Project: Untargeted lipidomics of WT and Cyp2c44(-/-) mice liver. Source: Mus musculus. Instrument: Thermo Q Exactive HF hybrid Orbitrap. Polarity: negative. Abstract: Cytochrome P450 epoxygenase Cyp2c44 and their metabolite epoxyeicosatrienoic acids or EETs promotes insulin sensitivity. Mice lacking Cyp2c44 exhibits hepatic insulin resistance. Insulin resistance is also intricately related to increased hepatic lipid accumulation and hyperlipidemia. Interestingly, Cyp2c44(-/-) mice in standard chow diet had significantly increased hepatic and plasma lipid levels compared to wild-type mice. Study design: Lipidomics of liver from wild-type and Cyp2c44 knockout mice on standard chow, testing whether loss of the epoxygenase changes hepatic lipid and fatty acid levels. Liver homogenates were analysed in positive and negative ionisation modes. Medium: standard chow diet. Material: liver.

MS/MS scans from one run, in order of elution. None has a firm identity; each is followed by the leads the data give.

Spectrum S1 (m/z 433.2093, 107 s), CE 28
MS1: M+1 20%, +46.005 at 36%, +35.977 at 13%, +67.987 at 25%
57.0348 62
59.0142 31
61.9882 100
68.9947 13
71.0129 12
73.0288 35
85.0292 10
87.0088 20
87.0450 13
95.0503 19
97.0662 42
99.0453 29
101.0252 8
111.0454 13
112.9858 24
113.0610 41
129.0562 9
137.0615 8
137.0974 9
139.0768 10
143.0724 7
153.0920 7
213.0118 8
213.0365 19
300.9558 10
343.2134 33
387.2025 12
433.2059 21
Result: Tentative composition C20H33O10-. The call may need more than this one scan.
Fragment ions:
- 433.2059: precursor
- 387.2025: C19H31O8-
- 343.2134: C18H31O6-
- 153.0920: C9H13O2-
- 143.0724: C7H11O3-
- 139.0768: C8H11O2-
- 137.0974: C9H13O-
- 137.0615: C8H9O2-
- 129.0562: C6H9O3-
- 113.0610: C6H9O2-
- 111.0454: C6H7O2-
- 101.0252: C4H5O3-
- 99.0453: C5H7O2-
- 97.0662: C6H9O-
- 95.0503: C6H7O-
- 87.0450: C4H7O2-
- 87.0088: C3H3O3-
- 85.0292: C4H5O2-
- 73.0288: C3H5O2-
- 59.0142: C2H3O2-
- 57.0348: C3H5O-

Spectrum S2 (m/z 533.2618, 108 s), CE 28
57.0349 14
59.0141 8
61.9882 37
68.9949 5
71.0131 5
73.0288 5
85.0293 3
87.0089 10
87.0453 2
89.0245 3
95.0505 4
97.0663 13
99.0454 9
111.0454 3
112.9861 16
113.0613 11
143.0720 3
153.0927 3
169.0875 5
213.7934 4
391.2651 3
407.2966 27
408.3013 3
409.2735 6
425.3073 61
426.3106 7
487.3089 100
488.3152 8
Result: Low-mass fragments fit 113.0613 C6H9O2-, 99.0454 C5H7O2-, 97.0663 C6H9O-, 87.0089 C3H3O3-, 59.0141 C2H3O2-, 57.0349 C3H5O-. The spectrum may be mixed.

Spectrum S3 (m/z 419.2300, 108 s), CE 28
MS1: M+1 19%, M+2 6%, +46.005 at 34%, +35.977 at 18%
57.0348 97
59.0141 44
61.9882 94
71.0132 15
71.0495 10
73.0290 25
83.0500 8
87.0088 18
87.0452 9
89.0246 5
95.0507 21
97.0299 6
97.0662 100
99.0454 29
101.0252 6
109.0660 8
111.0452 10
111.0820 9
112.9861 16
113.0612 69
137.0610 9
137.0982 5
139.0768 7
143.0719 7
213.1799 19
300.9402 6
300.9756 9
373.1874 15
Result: Candidate ion formulas, none certain: C21H31N4O5- 0.20. Mass differences fit C2H6O to 373.1874. Low-mass fragments fit 143.0719 C7H11O3-, 139.0768 C8H11O2-, 113.0612 C6H9O2-, 111.0820 C7H11O-, 111.0452 C6H7O2-, 109.0660 C7H9O-, 101.0252 C4H5O3-, 99.0454 C5H7O2-, 97.0662 C6H9O-, 97.0299 C5H5O2-, 95.0507 C6H7O-, 89.0246 C3H5O3-, 87.0452 C4H7O2-, 87.0088 C3H3O3-, 59.0141 C2H3O2-, 57.0348 C3H5O-.

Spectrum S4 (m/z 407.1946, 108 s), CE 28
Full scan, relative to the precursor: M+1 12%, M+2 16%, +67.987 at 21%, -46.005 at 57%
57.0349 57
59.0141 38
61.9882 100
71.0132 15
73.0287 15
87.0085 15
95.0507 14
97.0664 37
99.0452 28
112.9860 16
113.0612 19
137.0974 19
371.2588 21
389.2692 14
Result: Candidate ion formulas, none certain: C19H27N4O6- 0.54. Assuming C19H27N4O6-: main product ions: 137.0974 C9H13O-, 113.0612 C6H9O2-, 99.0452 C5H7O2-, 97.0664 C6H9O-, 95.0507 C6H7O-, 87.0085 C3H3O3-, 73.0287 C3H5O2-, 71.0132 C3H3O2-, 59.0141 C2H3O2-, 57.0349 C3H5O-.

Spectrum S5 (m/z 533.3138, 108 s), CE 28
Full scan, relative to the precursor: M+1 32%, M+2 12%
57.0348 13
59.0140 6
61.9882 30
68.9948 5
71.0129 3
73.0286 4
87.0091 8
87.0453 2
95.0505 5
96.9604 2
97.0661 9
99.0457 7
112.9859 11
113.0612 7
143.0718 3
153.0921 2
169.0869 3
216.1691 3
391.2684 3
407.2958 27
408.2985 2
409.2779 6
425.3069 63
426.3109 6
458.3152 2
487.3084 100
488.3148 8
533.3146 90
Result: Candidate ion formulas, none certain: C31H41N4O4- 0.45. Mass differences fit CH2O2 to 487.3084. Low-mass fragments fit 113.0612 C6H9O2-, 99.0457 C5H7O2-, 97.0661 C6H9O-, 87.0091 C3H3O3-, 59.0140 C2H3O2-, 57.0348 C3H5O-.

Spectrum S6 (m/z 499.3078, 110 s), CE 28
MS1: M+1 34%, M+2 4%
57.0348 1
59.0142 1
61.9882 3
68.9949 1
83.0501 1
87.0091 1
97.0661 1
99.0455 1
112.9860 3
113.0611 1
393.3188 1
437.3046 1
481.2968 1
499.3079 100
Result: Mass differences fit H2O to 481.2968. Low-mass fragments fit 113.0611 C6H9O2-, 99.0455 C5H7O2-, 97.0661 C6H9O-, 87.0091 C3H3O3-, 83.0501 C5H7O-, 59.0142 C2H3O2-, 57.0348 C3H5O-.

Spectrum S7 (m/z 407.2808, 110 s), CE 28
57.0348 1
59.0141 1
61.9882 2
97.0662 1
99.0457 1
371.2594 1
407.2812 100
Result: The ion is C24H39O5-. Likely class: Steroids and steroid derivatives. The spectrum may be mixed.
Fragment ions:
- 407.2812: precursor
- 371.2594: C24H35O3-
- 99.0457: C5H7O2-
- 97.0662: C6H9O-
- 59.0141: C2H3O2-
- 57.0348: C3H5O-

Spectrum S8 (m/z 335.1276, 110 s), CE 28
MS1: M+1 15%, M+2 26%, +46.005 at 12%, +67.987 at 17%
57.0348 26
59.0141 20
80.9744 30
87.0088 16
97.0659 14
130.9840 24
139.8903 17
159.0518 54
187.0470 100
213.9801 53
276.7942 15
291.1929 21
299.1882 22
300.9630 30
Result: Low-mass fragments fit 97.0659 C6H9O-, 87.0088 C3H3O3-, 59.0141 C2H3O2-, 57.0348 C3H5O-.
